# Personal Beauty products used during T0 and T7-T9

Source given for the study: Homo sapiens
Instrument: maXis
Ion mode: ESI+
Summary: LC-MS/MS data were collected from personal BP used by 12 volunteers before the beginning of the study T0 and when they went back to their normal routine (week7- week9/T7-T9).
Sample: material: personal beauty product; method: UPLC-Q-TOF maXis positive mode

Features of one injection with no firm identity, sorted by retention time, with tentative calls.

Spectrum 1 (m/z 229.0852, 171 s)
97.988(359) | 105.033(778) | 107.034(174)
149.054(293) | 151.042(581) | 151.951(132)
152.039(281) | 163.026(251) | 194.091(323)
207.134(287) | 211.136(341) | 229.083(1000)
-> Tentative composition C14H13O3+. Much of the strong signal is not assigned to this ion.

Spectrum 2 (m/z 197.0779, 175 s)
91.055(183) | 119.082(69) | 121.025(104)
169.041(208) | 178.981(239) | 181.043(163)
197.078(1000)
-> Tentative composition C8H14NaO4+. Another ion of the same compound would help confirm this.

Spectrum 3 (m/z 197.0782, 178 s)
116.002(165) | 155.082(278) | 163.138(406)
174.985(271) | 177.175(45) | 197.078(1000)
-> Tentative composition C8H14NaO4+. Another ion of the same compound would help confirm this.

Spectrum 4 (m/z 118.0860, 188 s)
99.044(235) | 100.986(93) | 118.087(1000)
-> Tentative composition C5H12NO2+. A better scan would help confirm this.

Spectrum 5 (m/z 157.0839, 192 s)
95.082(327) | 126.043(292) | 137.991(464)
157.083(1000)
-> Composition C6H14NaO3+; not identified further. Another ion of the same compound would help confirm this.

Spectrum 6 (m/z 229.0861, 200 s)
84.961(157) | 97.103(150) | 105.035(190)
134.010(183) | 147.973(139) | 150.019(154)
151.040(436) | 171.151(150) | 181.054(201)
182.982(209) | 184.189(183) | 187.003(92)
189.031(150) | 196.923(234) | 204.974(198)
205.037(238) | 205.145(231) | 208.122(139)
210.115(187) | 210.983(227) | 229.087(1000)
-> Tentative composition C14H13O3+. Much of the strong signal is not assigned to this ion.

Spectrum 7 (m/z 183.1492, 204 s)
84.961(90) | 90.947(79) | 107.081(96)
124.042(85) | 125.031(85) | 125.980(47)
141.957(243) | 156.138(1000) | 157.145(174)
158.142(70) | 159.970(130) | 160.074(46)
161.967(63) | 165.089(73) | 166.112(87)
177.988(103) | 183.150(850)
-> Ion C10H19N2O+, likely [M+H]+ of C10H18N2O; structure open. A better scan would help confirm this. Estimated probability 0.92.
Peaks: 183.150 precursor; 156.138 C9H18NO+ (loss of HCN)

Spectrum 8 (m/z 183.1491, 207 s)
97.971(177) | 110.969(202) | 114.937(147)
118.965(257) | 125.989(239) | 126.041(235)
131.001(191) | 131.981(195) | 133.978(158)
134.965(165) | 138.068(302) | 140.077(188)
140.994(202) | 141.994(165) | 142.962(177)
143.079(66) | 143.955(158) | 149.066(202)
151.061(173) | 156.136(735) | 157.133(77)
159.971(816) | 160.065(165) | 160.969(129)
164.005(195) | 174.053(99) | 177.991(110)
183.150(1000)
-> Composition C10H19N2O+; not identified further. A better scan would help confirm this. Much of the strong signal is not assigned to this ion.

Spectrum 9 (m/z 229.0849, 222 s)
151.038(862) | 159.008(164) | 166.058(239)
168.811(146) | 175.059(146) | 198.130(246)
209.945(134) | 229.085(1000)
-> Ion C14H13O3+, likely [M+H]+ of C14H12O3; structure open. A better scan would help confirm this. Estimated probability 0.90.
Ranked candidates for C14H12O3 [M+H]+: oxybenzone, COc1ccc(C(=O)c2ccccc2)c(O)c1, p=0.29; other, p=0.71
Peaks: 229.085 precursor; 151.038 C8H7O3+ (loss of C6H6)

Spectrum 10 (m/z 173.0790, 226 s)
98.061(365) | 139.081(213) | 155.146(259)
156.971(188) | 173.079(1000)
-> Tentative composition C6H14NaO4+. Another ion of the same compound would help confirm this.

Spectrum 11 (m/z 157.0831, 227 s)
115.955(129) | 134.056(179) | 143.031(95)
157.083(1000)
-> Tentative composition C6H14NaO3+. Another ion of the same compound would help confirm this.

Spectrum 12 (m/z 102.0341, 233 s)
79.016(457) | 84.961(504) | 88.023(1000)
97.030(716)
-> Tentative composition C7H4N+. Another ion of the same compound would help confirm this. Much of the strong signal is not assigned to this ion.

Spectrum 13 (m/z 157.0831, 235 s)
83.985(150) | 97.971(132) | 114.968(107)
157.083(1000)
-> Tentative composition C6H14NaO3+. Another ion of the same compound would help confirm this.

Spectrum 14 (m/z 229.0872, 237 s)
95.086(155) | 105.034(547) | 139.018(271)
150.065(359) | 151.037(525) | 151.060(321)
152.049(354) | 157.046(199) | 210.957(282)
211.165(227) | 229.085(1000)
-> Tentative composition C14H13O3+. A better scan would help confirm this.

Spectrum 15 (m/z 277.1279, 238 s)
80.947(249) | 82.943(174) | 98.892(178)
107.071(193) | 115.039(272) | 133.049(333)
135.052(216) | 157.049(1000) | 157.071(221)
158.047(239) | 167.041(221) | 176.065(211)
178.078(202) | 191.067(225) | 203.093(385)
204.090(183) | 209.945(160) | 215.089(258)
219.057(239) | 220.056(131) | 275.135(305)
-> [M+H]+ of C12H20O7; best candidate, uncertain: Triethyl citrate, CCOC(=O)CC(O)(CC(=O)OCC)C(=O)OCC. Much of the strong signal is not assigned to this ion.
